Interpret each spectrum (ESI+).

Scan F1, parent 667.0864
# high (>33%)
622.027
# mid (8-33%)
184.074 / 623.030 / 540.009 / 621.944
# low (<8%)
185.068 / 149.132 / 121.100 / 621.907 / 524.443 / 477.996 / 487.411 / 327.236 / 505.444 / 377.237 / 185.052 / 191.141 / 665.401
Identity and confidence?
Precursor loses C2H7N to 622.027. By mass alone: 149.132 C11H17+. No confident formula. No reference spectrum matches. Retention time: 455 s.

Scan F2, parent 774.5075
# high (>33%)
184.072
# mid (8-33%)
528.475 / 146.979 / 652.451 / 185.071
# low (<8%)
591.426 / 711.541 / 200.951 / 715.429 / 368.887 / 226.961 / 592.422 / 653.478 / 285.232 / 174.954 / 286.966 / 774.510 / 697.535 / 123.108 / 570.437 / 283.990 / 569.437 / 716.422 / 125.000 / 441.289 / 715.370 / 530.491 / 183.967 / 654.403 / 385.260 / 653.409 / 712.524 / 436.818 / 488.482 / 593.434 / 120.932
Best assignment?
Best ion formula, uncertain: C42H74NNaO8P+. This scan alone may not settle the call. Retention time: 504 s.
Annotated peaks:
715.429: C39H65NaO8P+ loss of C3H9N

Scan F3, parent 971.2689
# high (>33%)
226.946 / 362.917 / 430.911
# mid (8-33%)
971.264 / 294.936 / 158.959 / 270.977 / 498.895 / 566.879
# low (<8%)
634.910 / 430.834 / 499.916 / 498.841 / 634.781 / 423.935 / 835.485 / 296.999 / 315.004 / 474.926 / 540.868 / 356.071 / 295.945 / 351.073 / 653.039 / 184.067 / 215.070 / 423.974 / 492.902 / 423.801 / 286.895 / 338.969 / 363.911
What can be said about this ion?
Reads as siloxane background ion. This scan alone may not settle the call. Retention time: 680 s.

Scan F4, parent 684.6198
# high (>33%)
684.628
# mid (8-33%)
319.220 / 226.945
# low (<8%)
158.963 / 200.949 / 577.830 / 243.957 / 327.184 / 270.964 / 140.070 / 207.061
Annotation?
Best ion formula, uncertain: C45H82NO3+. This ion alone may not settle the call. Retention time: 715 s.

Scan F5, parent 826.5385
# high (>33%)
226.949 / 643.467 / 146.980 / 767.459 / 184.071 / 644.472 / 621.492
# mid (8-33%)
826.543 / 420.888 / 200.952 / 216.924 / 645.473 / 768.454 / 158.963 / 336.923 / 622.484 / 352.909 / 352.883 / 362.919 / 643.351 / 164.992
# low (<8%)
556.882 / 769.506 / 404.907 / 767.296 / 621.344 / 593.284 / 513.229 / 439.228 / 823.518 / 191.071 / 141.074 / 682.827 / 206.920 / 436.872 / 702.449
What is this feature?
Best ion formula, uncertain: C48H77NO8P+. This scan alone may not settle the call. Retention time: 732 s.

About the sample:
Source given for the study: animalia
Mass spectrometer: maXis
Preparation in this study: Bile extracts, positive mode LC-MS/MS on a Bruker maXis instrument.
Method: positive mode LC-MS/MS, maXis
Material: bile
Data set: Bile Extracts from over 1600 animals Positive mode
Tags: Bile Acids, Animals, Bile Salts
